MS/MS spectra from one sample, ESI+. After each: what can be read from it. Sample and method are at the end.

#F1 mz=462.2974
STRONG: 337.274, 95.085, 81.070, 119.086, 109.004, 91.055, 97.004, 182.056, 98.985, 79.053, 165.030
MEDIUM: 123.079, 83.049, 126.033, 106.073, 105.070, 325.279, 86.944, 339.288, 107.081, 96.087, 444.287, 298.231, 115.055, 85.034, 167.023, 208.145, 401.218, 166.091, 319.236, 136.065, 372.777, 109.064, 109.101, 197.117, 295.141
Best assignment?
Tentatively the lipid LPE O-18:3 (C23H44NO6P, [M+H]+). This scan alone may not settle the call. Estimated probability 0.68. tR 2.9 min.
Peak formulas, by exact mass: 79.053 C6H7+ | 81.070 C6H9+ | 83.049 C5H7O+ | 91.055 C7H7+ | 95.085 C7H11+ | 97.004 CH6O3P+ | 98.985 H4O4P+ | 105.070 C8H9+ | 109.004 C2H6O3P+ | 109.064 C7H9O+ | 109.101 C8H13+ | 115.055 C9H7+ | 119.086 C9H11+ | 197.117 C11H17O3+ | 337.274 C21H37O3+ | 339.288 C21H39O3+ | 444.287 C23H43NO5P+ (H2O lost)

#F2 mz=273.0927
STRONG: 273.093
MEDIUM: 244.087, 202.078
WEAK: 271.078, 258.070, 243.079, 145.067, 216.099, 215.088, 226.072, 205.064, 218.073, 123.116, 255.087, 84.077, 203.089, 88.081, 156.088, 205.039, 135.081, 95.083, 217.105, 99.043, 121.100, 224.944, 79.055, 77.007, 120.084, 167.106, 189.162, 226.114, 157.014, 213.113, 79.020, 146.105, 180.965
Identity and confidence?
Ion formula probably C19H13O2+. This scan alone may not settle the call. tR 2.7 min.

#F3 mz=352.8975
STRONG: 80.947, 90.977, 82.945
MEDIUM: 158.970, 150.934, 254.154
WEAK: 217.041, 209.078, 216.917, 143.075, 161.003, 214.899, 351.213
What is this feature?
Reads as inorganic or metal-containing ion. Estimated probability 0.80. tR 0.3 min.

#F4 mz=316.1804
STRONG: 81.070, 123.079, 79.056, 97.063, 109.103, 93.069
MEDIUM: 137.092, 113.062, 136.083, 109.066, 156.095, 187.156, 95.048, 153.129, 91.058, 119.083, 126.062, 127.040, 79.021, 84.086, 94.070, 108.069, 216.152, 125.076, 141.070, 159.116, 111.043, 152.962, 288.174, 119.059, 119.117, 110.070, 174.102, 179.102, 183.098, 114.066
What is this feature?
Fragments with one fitting formula: 113.062 C6H9O2+, 109.103 C8H13+, 79.056 C6H7+. Formula: undetermined. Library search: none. tR 2.4 min.

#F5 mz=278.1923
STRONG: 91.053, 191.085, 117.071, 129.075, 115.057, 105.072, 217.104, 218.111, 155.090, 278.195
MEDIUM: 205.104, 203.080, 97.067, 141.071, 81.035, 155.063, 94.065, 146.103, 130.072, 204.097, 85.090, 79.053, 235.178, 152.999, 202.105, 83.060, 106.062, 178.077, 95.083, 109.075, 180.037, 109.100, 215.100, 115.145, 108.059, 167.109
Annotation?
The ion is C20H24N+. Some main peaks are unassigned, so the spectrum may be mixed. tR 2.5 min.

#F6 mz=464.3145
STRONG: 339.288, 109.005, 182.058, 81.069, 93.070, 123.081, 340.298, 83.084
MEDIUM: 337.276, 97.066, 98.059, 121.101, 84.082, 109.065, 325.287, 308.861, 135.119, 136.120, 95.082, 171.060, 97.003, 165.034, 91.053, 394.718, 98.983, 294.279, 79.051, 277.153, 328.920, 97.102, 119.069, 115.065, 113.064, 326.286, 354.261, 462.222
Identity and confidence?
Tentatively the lipid LPE O-18:2 (C23H46NO6P, [M+H]+). This scan alone may not settle the call. Estimated probability 0.65. tR 3.0 min.
Peak formulas, by exact mass: 81.069 C6H9+ | 84.082 C5H10N+ | 91.053 C7H7+ | 93.070 C7H9+ | 97.066 C6H9O+ | 97.102 C7H13+ | 98.983 H4O4P+ | 109.005 C2H6O3P+ | 109.065 C7H9O+ | 121.101 C9H13+ | 123.081 C8H11O+ | 135.119 C10H15+ | 182.058 C5H13NO4P+ | 294.279 C19H36NO+ | 337.276 C21H37O3+ | 339.288 C21H39O3+

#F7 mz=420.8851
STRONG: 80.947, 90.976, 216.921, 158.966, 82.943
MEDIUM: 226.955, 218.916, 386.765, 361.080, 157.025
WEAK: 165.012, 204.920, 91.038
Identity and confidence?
Reads as inorganic or metal-containing ion. Estimated probability 0.80. tR 0.3 min.

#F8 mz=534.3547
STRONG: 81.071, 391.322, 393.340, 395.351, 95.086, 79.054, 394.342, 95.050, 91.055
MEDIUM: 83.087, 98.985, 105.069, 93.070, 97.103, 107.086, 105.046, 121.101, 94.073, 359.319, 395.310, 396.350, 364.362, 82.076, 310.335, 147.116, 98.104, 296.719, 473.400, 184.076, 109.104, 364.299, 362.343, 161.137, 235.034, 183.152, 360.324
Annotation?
The ion is C27H53NO7P+. Class: Glycerophospholipids. This scan alone may not settle the call. Estimated probability 0.97. tR 3.4 min.
Peak formulas, by exact mass: 79.054 C6H7+ | 81.071 C6H9+ | 83.087 C6H11+ | 91.055 C7H7+ | 93.070 C7H9+ | 95.050 C6H7O+ | 95.086 C7H11+ | 97.103 C7H13+ | 98.985 H4O4P+ | 105.069 C8H9+ | 107.086 C8H11+ | 121.101 C9H13+ | 147.116 C11H15+ | 184.076 C12H10NO+ | 359.319 C21H43O4+ | 362.343 C24H44NO+ | 364.362 C24H46NO+ | 391.322 C25H43O3+ | 393.340 C25H45O3+ | 395.351 C25H47O3+ | 396.350 C24H46NO3+

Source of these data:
Acquired on: maXis
Run type: blank
Title: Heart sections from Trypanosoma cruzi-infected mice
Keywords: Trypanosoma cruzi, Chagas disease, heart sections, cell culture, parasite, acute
